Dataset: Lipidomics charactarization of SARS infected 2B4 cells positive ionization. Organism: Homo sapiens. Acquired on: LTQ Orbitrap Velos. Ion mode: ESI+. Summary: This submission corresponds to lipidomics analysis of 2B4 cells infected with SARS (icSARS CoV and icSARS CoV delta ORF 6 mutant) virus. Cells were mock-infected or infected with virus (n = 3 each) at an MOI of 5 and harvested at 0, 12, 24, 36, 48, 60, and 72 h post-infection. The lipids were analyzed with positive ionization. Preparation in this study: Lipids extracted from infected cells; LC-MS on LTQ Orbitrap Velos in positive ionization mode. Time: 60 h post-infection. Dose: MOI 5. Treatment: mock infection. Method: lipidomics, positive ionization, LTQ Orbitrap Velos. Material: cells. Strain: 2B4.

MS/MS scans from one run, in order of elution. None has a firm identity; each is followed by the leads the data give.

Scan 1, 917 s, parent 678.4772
335.258 4
292.236 4
291.231 74 C19H31O2+
289.252 3
273.221 6 C19H29O+
247.205 46 C17H27O+
209.118 8 C12H17O3+
193.122 4 C12H17O2+
191.107 7 C12H15O2+
177.112 19 C8H17O4+
165.091 25 C10H13O2+
163.111 7 C11H15O+
149.096 9 C10H13O+
147.080 18 C10H11O+
135.080 11 C9H11O+
133.086 100 C6H13O3+
131.070 9 C6H11O3+
121.065 21 C8H9O+
Annotation: [M+NH4]+ of C35H64O11; a weak lead is CCCCCCCCCc1ccc(OCCOCCOCCOCCOCCOCCOCCOCCOCCOCCO)cc1 or something close to it. (p = 0.53).
Ranked candidates for C35H64O11 [M+NH4]+: CCCCCCCCCc1ccc(OCCOCCOCCOCCOCCOCCOCCOCCOCCOCCO)cc1 (34%) | CC(C)CC(C)CC(C)c1ccc(OCCOCCOCCOCCOCCOCCOCCOCCOCCOCCO)cc1 (6%) | CCC(C)CCC(CC)c1ccc(OCCOCCOCCOCCOCCOCCOCCOCCOCCOCCO)cc1 (6%) | CCCCCCC(C)(C)c1ccc(OCCOCCOCCOCCOCCOCCOCCOCCOCCOCCO)cc1 (4%) | CC(C)CCCCCCc1ccc(OCCOCCOCCOCCOCCOCCOCCOCCOCCOCCO)cc1 (3%) | something else (47%)

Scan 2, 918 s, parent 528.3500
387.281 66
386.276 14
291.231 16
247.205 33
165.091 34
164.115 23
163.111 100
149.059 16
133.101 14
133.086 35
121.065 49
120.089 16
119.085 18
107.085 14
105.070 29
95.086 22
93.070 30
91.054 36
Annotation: Fragments with one fitting formula: 133.101 C10H13+, 119.085 C9H11+, 107.085 C8H11+, 105.070 C8H9+, 95.086 C7H11+, 93.070 C7H9+, 91.054 C7H7+. Formula: undetermined. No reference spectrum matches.

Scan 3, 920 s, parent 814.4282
798.101 2
797.013 19
703.397 100 C46H55O6+
629.585 9
439.967 26
419.210 13 C26H29NO4+•
339.965 20
183.992 7
Annotation: Tentatively CC(C)(c1ccc(O)cc1)c1ccc(OCC(O)COc2ccc(C(C)(C)c3ccc(OCC(O)COc4ccc(C(C)(C)c5ccc(O)cc5)cc4)cc3)cc2)cc1 (C51H56O8, [M+NH4]+). Likely class: Benzene and substituted derivatives. A better scan would help confirm this. (p = 0.67).
Ranked candidates for C51H56O8 [M+NH4]+: CC(C)(c1ccc(O)cc1)c1ccc(OCC(O)COc2ccc(C(C)(C)c3ccc(OCC(O)COc4ccc(C(C)(C)c5ccc(O)cc5)cc4)cc3)cc2)cc1 (67%) | something else (33%)

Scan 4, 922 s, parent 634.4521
291.231 67 C19H31O2+
273.221 6 C19H29O+
265.179 13 C16H25O3+
247.205 41 C17H27O+
209.116 12 C12H17O3+
191.106 7 C12H15O2+
177.112 20 C8H17O4+
173.096 9 C12H13O+
165.091 24 C10H13O2+
163.111 5 C11H15O+
149.096 10 C10H13O+
147.080 13 C10H11O+
135.080 9 C9H11O+
133.086 100 C6H13O3+
131.070 7 C6H11O3+
129.054 4 C6H9O3+
121.065 23 C8H9O+
111.044 5 C6H7O2+
Annotation: Tentatively Nonoxynol-9, CCCCCCCCCc1ccc(OCCOCCOCCOCCOCCOCCOCCOCCOCCO)cc1 (C33H60O10, [M+NH4]+). Likely class: Phenol ethers. (p = 0.65).
Ranked candidates for C33H60O10 [M+NH4]+: Nonoxynol-9, CCCCCCCCCc1ccc(OCCOCCOCCOCCOCCOCCOCCOCCOCCO)cc1 (65%) | CCC(C)CC(C)(CC)c1ccc(OCCOCCOCCOCCOCCOCCOCCOCCOCCO)cc1 (6%) | CCC(C)CCC(CC)c1ccc(OCCOCCOCCOCCOCCOCCOCCOCCOCCO)cc1 (5%) | CCCCCCC(C)(C)c1ccc(OCCOCCOCCOCCOCCOCCOCCOCCOCCO)cc1 (4%) | something else (20%)

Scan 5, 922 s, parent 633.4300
447.259 8 C22H39O9+
335.259 8 C21H35O3+
291.232 70 C19H31O2+
273.222 4 C19H29O+
247.205 34 C17H27O+
220.106 5
219.102 13 C13H15O3+
209.117 15 C12H17O3+
193.122 5 C12H17O2+
191.107 5 C12H15O2+
177.112 25 C8H17O4+
165.091 36 C10H13O2+
163.112 4
149.095 4 C10H13O+
147.081 10 C10H11O+
133.086 100 C6H13O3+
131.070 6 C6H11O3+
121.065 19 C8H9O+
Annotation: Ion formula probably C32H61N2O10+. (p = 0.57).
Ranked candidates for C32H57NO10 [M+NH4]+: CCCCCCCCCc1ccc(OCCOCCOCCOCCOCCOCCOCCOCCOC(N)=O)cc1 (in silico) (18%) | something else (82%)

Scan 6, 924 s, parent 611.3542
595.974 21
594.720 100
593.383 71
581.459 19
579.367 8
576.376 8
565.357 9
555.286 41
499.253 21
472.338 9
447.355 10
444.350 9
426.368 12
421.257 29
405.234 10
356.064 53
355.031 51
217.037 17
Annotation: Ion formula probably C34H52NaO8+.

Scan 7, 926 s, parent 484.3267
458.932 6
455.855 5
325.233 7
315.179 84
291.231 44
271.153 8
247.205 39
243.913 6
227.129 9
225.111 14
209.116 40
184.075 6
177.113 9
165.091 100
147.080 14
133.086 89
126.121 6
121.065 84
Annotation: Formula candidates: C26H46NO7+ (score 0.64, explains 79%). Under C26H46NO7+: main product ions: 315.179 C16H27O6+, 291.231 C19H31O2+, 271.153 C14H23O5+, 247.205 C17H27O+, 225.111 C12H17O4+, 209.116 C12H17O3+, 184.075 C12H10NO+, 165.091 C10H13O2+, 147.080 C10H11O+, 121.065 C8H9O+. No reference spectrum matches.

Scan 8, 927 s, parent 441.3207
441.320 4 precursor
315.180 18 C16H27O6+
291.231 34 C19H31O2+
271.154 5 C14H23O5+
247.205 40 C17H27O+
227.127 6 C12H19O4+
209.117 22 C12H17O3+
177.112 9
165.091 84 C10H13O2+
163.111 4
149.096 6 C10H13O+
147.080 16 C10H11O+
135.080 3
133.086 76
121.065 100 C8H9O+
119.049 3
93.070 4 C7H9+
Annotation: [M+H]+ of C25H44O6; a weak lead is CCCCCCCCCc1ccc(OCCOCCOCCOCCOCCO)cc1 or something close to it. Likely class: Phenol ethers. (p = 0.52).
Ranked candidates for C25H44O6 [M+H]+: CCCCCCCCCc1ccc(OCCOCCOCCOCCOCCO)cc1 (12%) | CCCCCCC(C)(C)c1ccc(OCCOCCOCCOCCOCCO)cc1 (9%) | CCC(C)CCC(CC)c1ccc(OCCOCCOCCOCCOCCO)cc1 (4%) | something else (75%)

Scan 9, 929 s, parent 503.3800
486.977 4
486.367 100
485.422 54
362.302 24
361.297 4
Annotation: Ion formula probably C30H51N2O4+. A better scan would help confirm this. Some main peaks are unassigned, so the spectrum may be mixed.

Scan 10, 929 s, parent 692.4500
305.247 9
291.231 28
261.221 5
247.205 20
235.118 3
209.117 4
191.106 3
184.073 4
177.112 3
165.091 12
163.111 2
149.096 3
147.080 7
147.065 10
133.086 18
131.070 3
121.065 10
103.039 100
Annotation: Fragments with one fitting formula: 133.086 C6H13O3+, 121.065 C8H9O+, 103.039 C4H7O3+. Formula candidates: C42H62NO7+ (score 0.39, explains 100%); C35H67NO10P+ (score 0.18, explains 100%). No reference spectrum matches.

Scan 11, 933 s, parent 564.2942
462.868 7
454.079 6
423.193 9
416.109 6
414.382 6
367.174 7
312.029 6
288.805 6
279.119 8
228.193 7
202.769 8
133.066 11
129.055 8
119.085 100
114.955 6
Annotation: Fragments with one fitting formula: 129.055 C6H9O3+, 119.085 C9H11+. Formula: undetermined. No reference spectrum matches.

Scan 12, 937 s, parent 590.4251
447.256 3
335.256 4
291.231 79 C19H31O2+
273.220 3
247.205 41 C17H27O+
221.139 3
209.117 14 C12H17O3+
193.122 4 C12H17O2+
191.106 4 C12H15O2+
177.112 22
165.091 36 C10H13O2+
163.111 6 C11H15O+
149.096 10 C10H13O+
147.080 14 C10H11O+
135.080 4
133.086 100
131.070 6 C6H11O3+
121.065 27 C8H9O+
Annotation: [M+NH4]+ of C31H56O9; a weak lead is CCCCCCCCCc1ccc(OCCOCCOCCOCCOCCOCCOCCOCCO)cc1 or something close to it. (p = 0.52).
Ranked candidates for C31H56O9 [M+NH4]+: CCCCCCCCCc1ccc(OCCOCCOCCOCCOCCOCCOCCOCCO)cc1 (26%) | CCCCCCC(C)(C)c1ccc(OCCOCCOCCOCCOCCOCCOCCOCCO)cc1 (6%) | CCC(C)CCC(CC)c1ccc(OCCOCCOCCOCCOCCOCCOCCOCCO)cc1 (4%) | CCCCC(CCCC)c1ccc(OCCOCCOCCOCCOCCOCCOCCOCCO)cc1 (4%) | CCCCCC(C)(CC)c1ccc(OCCOCCOCCOCCOCCOCCOCCOCCO)cc1 (3%) | something else (57%)

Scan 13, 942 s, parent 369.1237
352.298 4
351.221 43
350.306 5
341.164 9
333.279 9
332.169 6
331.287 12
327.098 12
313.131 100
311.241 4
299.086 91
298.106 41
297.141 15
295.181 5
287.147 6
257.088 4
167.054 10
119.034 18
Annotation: Ion formula probably C21H22O4P+. A better scan would help confirm this. Some main peaks are unassigned, so the spectrum may be mixed.

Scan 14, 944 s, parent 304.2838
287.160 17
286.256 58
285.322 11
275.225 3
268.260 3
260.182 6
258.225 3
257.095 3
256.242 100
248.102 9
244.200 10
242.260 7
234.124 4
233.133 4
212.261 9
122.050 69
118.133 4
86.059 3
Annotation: Ion formula probably C17H38NO3+. Some main peaks are unassigned, so the spectrum may be mixed.

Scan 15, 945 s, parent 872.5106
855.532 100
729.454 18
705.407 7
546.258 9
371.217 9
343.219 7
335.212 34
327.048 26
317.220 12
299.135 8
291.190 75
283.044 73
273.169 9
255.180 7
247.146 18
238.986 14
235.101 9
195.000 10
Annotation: Ion formula probably C48H74NO13+. A better scan would help confirm this.

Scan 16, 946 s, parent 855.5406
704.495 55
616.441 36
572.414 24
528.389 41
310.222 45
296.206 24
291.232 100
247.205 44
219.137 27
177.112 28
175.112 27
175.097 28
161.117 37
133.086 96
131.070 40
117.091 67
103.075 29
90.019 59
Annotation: Fragments with one fitting formula: 133.086 C6H13O3+, 131.070 C6H11O3+, 117.091 C6H13O2+, 103.075 C5H11O2+. Formula: undetermined. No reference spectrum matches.

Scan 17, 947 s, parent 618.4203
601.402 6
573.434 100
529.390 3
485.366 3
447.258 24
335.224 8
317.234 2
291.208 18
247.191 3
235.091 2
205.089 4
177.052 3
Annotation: Composition C32H60NO10+; not identified further. A better scan would help confirm this. Some main peaks are unassigned, so the spectrum may be mixed.

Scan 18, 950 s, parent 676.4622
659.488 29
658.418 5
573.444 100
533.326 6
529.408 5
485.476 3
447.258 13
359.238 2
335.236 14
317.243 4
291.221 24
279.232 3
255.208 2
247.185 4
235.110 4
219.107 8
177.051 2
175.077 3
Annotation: Composition C35H66NO11+; not identified further. A better scan would help confirm this.

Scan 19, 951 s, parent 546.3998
403.232 10 C20H35O8+
335.257 5
315.180 4 C16H27O6+
291.231 70 C19H31O2+
273.222 4 C19H29O+
247.205 39 C17H27O+
209.117 21 C12H17O3+
191.106 4
177.112 23
167.106 3
165.091 47 C10H13O2+
163.112 5 C11H15O+
149.096 10 C10H13O+
147.080 14 C10H11O+
135.080 5 C9H11O+
133.086 100
131.070 3
121.065 42 C8H9O+
Annotation: [M+NH4]+ of C29H52O8; a weak lead is CCCCCCCCCc1ccc(OCCOCCOCCOCCOCCOCCOCCO)cc1 or something close to it. (p = 0.51).
Ranked candidates for C29H52O8 [M+NH4]+: CCCCCCCCCc1ccc(OCCOCCOCCOCCOCCOCCOCCO)cc1 (17%) | CCCCCCC(C)(C)c1ccc(OCCOCCOCCOCCOCCOCCOCCO)cc1 (17%) | something else (66%)

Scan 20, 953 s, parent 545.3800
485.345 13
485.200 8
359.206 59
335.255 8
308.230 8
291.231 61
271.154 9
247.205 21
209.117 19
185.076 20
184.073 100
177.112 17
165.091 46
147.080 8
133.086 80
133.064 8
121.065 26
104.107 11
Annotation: Fragments with one fitting formula: 121.065 C8H9O+, 104.107 C5H14NO+. Formula: undetermined. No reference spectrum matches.

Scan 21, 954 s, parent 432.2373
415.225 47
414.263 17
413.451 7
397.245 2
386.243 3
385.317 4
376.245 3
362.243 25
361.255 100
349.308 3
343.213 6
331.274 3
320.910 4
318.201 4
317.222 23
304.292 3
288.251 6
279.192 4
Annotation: Ion formula probably C24H34NO6+. A better scan would help confirm this. Some main peaks are unassigned, so the spectrum may be mixed.

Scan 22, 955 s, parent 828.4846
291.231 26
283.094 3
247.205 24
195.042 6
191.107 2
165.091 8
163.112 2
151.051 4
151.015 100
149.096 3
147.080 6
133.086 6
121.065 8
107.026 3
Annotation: Fragments with one fitting formula: 133.086 C6H13O3+, 121.065 C8H9O+. Formula: undetermined. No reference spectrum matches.

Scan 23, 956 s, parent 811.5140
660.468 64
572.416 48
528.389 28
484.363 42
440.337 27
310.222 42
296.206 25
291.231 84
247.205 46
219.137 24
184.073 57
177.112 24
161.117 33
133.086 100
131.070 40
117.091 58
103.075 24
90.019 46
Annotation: Fragments with one fitting formula: 131.070 C6H11O3+, 117.091 C6H13O2+, 103.075 C5H11O2+. Formula: undetermined. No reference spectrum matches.

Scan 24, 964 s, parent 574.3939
528.246 22
463.222 35
403.232 18 C20H35O8+
291.232 100 C19H31O2+
247.205 60 C17H27O+
209.117 23 C12H17O3+
205.107 10 C9H17O5+
191.107 6 C12H15O2+
184.073 8
177.112 19 C8H17O4+
167.979 11
165.091 58 C10H13O2+
163.111 6 C11H15O+
149.096 6 C10H13O+
147.080 18 C10H11O+
133.086 81 C6H13O3+
121.065 41 C8H9O+
117.055 7 C5H9O3+
Annotation: Tentatively CCCCCCCCCc1ccc(OCCOCCOCCOCCOCCOCCOCCC(=O)O)cc1 (C30H52O9, [M+NH4]+). (p = 0.56).
Ranked candidates for C30H52O9 [M+NH4]+: CCCCCCCCCc1ccc(OCCOCCOCCOCCOCCOCCOCCC(=O)O)cc1 (56%) | CCCCCCCCCc1ccc(OCCOCCOCCOCCOCCOCCOCC(=O)OC)cc1 (4%) | something else (40%)

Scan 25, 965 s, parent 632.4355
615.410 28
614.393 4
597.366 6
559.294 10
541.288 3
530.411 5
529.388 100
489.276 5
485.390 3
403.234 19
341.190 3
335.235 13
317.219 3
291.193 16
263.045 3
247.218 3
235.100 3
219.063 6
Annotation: Ion formula probably C33H62NO10+. A better scan would help confirm this. Some main peaks are unassigned, so the spectrum may be mixed.
